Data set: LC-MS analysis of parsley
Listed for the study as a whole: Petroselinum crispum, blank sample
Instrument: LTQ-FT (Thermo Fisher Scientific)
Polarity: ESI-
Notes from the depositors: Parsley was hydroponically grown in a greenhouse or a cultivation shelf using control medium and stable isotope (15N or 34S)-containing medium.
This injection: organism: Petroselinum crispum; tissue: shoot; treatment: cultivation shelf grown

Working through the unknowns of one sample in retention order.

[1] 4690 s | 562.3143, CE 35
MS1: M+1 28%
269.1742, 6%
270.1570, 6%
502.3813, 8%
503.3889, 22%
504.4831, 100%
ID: Tentative composition C27H49NO9P-. A better scan would help confirm this. Much of the strong signal is not assigned to this ion.

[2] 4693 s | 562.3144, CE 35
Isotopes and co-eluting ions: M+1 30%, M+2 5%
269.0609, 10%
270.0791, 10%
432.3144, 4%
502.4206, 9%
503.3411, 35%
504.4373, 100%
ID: Tentative composition C27H49NO9P-. A better scan would help confirm this. Much of the strong signal is not assigned to this ion.

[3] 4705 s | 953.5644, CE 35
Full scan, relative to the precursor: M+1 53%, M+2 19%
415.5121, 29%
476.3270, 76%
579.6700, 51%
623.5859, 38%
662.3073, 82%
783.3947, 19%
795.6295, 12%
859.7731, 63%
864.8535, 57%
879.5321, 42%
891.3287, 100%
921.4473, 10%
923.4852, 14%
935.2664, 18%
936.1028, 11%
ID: Tentative composition C46H87N2O14P2-. Another ion of the same compound would help confirm this.
